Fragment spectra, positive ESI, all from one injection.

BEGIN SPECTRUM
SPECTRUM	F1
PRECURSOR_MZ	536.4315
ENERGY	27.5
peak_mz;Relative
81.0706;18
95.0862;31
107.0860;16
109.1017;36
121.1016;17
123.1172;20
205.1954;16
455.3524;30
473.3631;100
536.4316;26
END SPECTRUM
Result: Fragments: 473.3631 C30H49O4+, 455.3524 C30H47O3+, 109.1017 C8H13+, 95.0862 C7H11+. C32H58NO5+; most likely C32H54O5 as [M+NH4]+. No structure assigned. Estimated probability 0.85.

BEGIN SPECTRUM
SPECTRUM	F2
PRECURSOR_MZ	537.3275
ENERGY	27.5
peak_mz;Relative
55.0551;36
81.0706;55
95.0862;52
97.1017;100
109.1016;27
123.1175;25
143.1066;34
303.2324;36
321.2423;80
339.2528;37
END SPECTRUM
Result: By mass alone: 143.1066 C8H15O2+, 123.1175 C9H15+, 109.1016 C8H13+, 97.1017 C7H13+, 95.0862 C7H11+. No confident formula. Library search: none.

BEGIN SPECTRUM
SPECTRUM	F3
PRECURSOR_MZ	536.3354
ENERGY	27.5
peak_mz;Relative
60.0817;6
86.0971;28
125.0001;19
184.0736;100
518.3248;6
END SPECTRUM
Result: C26H51NO8P+; most likely C26H50NO8P as [M+H]+. No structure assigned. Class: Glycerophospholipids. Estimated probability 0.97.

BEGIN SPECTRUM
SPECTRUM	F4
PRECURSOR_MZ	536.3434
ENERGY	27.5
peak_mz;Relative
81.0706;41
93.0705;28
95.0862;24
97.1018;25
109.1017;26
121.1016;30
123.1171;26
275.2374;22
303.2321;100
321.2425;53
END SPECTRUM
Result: Fragment formulas: 121.1016 C9H13+, 81.0706 C6H9+. C26H50NO10+; most likely C26H46O10 as [M+NH4]+. No structure assigned. Estimated probability 0.83.

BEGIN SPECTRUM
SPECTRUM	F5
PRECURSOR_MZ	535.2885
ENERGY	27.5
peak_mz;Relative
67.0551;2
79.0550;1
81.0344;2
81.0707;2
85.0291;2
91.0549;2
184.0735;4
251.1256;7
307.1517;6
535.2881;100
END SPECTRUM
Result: By mass alone: 91.0549 C7H7+. No confident formula. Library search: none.

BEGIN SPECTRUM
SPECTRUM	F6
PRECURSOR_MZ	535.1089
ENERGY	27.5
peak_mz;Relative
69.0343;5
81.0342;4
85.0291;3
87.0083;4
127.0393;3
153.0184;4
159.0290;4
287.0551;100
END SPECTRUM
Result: Peaks explained: 287.0551 C15H11O6+, 69.0343 C4H5O+. [M+H]+ of C24H22O14; probably UNII-Y21Y84KXUM, O=C(O)CC(=O)OCC1OC(Oc2c(-c3ccc(O)cc3)oc3cc(O)cc(O)c3c2=O)C(O)C(O)C1O or a near isomer. Class: Flavonoids. Estimated probability 0.76.
Candidates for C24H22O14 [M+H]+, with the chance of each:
- UNII-Y21Y84KXUM, O=C(O)CC(=O)OCC1OC(Oc2c(-c3ccc(O)cc3)oc3cc(O)cc(O)c3c2=O)C(O)C(O)C1O 0.76
- not listed 0.24

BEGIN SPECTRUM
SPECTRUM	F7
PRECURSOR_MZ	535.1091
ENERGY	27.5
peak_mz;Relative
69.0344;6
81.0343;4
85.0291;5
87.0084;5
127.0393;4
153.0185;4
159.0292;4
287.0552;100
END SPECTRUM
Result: [M+H]+ of C24H22O14; probably UNII-Y21Y84KXUM, O=C(O)CC(=O)OCC1OC(Oc2c(-c3ccc(O)cc3)oc3cc(O)cc(O)c3c2=O)C(O)C(O)C1O or a near isomer. Class: Flavonoids. Estimated probability 0.75.
Candidates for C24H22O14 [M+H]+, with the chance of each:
- UNII-Y21Y84KXUM, O=C(O)CC(=O)OCC1OC(Oc2c(-c3ccc(O)cc3)oc3cc(O)cc(O)c3c2=O)C(O)C(O)C1O 0.75
- not listed 0.25

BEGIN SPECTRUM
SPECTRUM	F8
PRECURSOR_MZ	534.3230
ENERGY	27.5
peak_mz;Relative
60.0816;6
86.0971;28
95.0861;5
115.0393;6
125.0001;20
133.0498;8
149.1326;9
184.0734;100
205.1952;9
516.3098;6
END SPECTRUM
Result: By mass alone: 149.1326 C11H17+, 133.0498 C5H9O4+, 115.0393 C5H7O3+, 86.0971 C5H12N+. Ranked ion formulas (unconfirmed): C33H44NO5+ (score 0.37, explains 68%); C28H49NNaO5S+ (score 0.10, explains 76%). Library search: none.

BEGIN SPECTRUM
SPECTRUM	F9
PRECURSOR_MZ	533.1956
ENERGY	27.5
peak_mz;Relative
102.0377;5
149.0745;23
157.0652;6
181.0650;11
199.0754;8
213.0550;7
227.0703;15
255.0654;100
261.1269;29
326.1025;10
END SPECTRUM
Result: Ranked ion formulas (unconfirmed): C26H33N2O8S+ (score 0.57, explains 94%). If C26H33N2O8S+: peaks explained: 326.1025 C18H16NO5+, 157.0652 C11H9O+, 149.0745 C5H13N2OS+. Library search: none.

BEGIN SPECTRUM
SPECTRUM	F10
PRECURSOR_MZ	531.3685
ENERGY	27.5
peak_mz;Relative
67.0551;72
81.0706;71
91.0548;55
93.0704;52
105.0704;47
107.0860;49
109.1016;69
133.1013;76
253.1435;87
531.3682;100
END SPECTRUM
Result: C32H51O6+; most likely C32H50O6 as [M+H]+. No structure assigned. Estimated probability 0.76.

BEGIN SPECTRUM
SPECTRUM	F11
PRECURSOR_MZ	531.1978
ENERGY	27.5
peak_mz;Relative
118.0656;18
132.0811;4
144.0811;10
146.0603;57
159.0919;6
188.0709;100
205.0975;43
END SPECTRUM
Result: Ranked ion formulas (unconfirmed): C26H31N2O10+ (score 0.70, explains 91%). If C26H31N2O10+: fragments: 205.0975 C11H13N2O2+, 188.0709 C11H10NO2+, 146.0603 C9H8NO+, 118.0656 C8H8N+. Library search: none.

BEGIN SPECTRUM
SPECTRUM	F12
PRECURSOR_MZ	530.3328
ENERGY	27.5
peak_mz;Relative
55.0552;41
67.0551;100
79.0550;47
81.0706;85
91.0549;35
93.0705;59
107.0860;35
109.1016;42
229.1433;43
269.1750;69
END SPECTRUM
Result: Fragment formulas: 269.1750 C15H25O4+, 229.1433 C12H21O4+, 93.0705 C7H9+, 81.0706 C6H9+, 79.0550 C6H7+, 67.0551 C5H7+. C27H48NO9+; most likely C27H44O9 as [M+NH4]+. No structure assigned. Estimated probability 0.81.

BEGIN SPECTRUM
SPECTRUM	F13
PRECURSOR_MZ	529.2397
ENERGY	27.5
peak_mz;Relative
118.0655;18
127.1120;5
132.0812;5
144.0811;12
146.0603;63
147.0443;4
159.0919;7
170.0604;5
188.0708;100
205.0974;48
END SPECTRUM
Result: By mass alone: 159.0919 C10H11N2+, 144.0811 C10H10N+, 132.0812 C9H10N+, 127.1120 C8H15O+, 118.0655 C8H8N+. Ranked ion formulas (unconfirmed): C24H37N2O11+ (score 0.58, explains 92%). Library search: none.

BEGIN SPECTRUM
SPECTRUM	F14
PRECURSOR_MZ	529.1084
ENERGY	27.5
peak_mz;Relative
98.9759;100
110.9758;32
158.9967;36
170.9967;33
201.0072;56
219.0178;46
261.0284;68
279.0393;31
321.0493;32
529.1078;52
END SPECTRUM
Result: No confident formula. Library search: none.

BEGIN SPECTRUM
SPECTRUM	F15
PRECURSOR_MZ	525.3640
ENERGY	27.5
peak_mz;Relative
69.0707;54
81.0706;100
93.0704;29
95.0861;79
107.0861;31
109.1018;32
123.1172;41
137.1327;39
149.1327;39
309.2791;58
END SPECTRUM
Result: By mass alone: 149.1327 C11H17+, 137.1327 C10H17+, 123.1172 C9H15+, 109.1018 C8H13+, 95.0861 C7H11+. No confident formula. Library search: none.

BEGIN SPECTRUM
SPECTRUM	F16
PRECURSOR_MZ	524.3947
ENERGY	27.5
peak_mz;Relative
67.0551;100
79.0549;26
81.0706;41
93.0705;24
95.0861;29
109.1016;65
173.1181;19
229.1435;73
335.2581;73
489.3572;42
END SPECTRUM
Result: Precursor loses H2O + NH3 to 489.3572. Ion formula probably C30H54NO6+.

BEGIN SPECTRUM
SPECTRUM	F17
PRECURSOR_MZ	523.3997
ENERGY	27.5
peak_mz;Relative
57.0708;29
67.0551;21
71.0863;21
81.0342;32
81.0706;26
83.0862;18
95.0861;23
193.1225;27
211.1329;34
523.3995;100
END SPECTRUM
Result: Peaks explained: 211.1329 C12H19O3+, 81.0342 C5H5O+, 57.0708 C4H9+. Ion formula probably C31H55O6+. Estimated probability 0.81.

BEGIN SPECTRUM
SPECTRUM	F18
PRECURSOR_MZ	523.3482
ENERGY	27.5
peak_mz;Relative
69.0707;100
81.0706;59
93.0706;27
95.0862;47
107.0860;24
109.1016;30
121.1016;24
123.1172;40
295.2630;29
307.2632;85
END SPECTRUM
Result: By mass alone: 123.1172 C9H15+, 121.1016 C9H13+, 109.1016 C8H13+, 95.0862 C7H11+, 93.0706 C7H9+. No confident formula. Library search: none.

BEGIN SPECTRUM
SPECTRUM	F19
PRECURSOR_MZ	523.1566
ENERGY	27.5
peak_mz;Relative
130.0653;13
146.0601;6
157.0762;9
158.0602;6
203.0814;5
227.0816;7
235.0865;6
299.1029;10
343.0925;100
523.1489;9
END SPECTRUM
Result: Precursor loses C6H12O6 to 343.0925. Main product ions: 343.0925 C17H15N2O6+, 299.1029 C16H15N2O4+, 227.0816 C13H11N2O2+, 157.0762 C10H9N2+, 146.0601 C9H8NO+, 130.0653 C9H8N+. Ion formula probably C23H27N2O12+. Estimated probability 0.52.

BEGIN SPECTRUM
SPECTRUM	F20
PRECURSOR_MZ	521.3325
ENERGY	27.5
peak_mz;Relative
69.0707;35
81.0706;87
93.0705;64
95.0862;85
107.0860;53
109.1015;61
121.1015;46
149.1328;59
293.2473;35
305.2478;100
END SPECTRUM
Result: C26H49O10+; most likely C26H48O10 as [M+H]+. No structure assigned. Estimated probability 0.75.

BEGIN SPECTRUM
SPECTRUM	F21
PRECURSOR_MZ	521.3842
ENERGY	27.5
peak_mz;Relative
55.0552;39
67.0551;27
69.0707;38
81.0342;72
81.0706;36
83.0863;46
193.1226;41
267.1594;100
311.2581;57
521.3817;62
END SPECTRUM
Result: C31H53O6+; most likely C31H52O6 as [M+H]+. No structure assigned. Estimated probability 0.75.

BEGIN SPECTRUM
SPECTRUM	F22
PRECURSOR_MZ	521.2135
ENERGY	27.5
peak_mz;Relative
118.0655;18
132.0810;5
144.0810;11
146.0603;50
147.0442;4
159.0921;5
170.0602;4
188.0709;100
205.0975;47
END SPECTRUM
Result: Ranked ion formulas (unconfirmed): C25H33N2O10+ (score 0.60, explains 91%). If C25H33N2O10+: assigned ions: 188.0709 C11H10NO2+, 146.0603 C9H8NO+. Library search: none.

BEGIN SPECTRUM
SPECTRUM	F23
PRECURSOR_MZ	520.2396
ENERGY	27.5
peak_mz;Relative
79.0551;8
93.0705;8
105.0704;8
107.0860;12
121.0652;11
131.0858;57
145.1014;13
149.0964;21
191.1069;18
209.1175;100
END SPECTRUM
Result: Ion formula probably C23H38NO12+. Estimated probability 0.70.

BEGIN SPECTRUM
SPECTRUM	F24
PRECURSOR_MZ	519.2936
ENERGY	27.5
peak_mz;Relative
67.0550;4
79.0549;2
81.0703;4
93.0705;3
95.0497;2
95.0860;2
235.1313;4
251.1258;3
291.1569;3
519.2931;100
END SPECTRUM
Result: Fragment formulas: 235.1313 C12H20NaO3+, 81.0703 C6H9+, 67.0550 C5H7+. C27H44NaO8+; most likely C27H44O8 as [M+Na]+. No structure assigned. Estimated probability 0.76.

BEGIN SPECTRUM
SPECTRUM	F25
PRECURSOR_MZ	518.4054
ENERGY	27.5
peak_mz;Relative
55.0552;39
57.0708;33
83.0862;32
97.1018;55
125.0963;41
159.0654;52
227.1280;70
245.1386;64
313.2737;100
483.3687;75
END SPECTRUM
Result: Precursor loses H2O + NH3 to 483.3687. Peaks explained: 483.3687 C28H51O6+, 313.2737 C19H37O3+, 245.1386 C12H21O5+, 227.1280 C12H19O4+, 159.0654 C7H11O4+, 97.1018 C7H13+. Ion formula probably C28H56NO7+.

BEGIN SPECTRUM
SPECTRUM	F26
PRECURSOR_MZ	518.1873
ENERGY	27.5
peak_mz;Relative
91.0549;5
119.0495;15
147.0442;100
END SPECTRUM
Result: C22H32NO13+; most likely C22H28O13 as [M+NH4]+. No structure assigned. Estimated probability 0.89.

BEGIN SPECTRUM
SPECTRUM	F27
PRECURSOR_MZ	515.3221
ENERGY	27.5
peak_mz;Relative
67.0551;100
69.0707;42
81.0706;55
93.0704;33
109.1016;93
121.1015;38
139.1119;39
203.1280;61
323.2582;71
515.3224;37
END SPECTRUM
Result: Ion formula probably C27H47O9+. Estimated probability 0.79.

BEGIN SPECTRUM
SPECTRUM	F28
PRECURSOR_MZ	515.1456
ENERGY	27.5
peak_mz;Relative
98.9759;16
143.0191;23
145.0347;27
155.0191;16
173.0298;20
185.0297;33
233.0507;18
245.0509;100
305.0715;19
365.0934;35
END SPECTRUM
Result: Ranked ion formulas (unconfirmed): C23H28N2NaO8S+ (score 0.36, explains 95%). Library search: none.

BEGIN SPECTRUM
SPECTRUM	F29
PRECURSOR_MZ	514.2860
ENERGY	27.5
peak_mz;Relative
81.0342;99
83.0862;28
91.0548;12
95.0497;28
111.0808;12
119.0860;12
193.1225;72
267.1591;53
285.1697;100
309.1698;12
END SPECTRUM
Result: C22H44NO12+; most likely C22H40O12 as [M+NH4]+. No structure assigned. Estimated probability 0.96.

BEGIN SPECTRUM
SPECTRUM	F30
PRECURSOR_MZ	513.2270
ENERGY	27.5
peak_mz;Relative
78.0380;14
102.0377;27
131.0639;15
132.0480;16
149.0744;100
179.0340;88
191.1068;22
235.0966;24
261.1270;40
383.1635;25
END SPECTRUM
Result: Ranked ion formulas (unconfirmed): C24H37N2O8S+ (score 0.17, explains 82%). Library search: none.

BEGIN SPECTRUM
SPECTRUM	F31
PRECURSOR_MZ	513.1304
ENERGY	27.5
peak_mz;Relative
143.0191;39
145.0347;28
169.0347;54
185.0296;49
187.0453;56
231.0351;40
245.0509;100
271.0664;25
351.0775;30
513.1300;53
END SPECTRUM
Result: Precursor loses C6H10O5 to 351.0775. Ranked ion formulas (unconfirmed): C23H26N2NaO8S+ (score 0.18, explains 97%). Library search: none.

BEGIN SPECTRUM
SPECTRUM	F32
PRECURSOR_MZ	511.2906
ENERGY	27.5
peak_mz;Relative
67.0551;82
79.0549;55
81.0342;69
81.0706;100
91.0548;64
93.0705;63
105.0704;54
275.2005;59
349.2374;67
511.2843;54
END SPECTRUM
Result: Precursor loses C6H10O5 to 349.2374. By mass alone: 105.0704 C8H9+, 93.0705 C7H9+, 91.0548 C7H7+. No confident formula. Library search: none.

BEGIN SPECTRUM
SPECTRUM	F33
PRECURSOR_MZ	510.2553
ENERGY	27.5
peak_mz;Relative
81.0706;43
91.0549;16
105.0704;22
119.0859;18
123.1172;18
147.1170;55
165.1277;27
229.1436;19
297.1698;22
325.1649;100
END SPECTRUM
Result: By mass alone: 165.1277 C11H17O+, 147.1170 C11H15+, 123.1172 C9H15+, 119.0859 C9H11+, 105.0704 C8H9+. No confident formula. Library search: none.

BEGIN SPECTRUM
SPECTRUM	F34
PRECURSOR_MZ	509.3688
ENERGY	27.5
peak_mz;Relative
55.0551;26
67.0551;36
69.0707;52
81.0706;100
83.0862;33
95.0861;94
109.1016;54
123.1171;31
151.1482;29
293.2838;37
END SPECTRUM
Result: Ion formula probably C26H53O9+. Estimated probability 0.58.

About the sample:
Study organism: Biancaea decapetala
Mass spectrometer: Q Exactive
Project: Reference metabolome of Biancaea decapetala, several tissues, redundant spectra removed
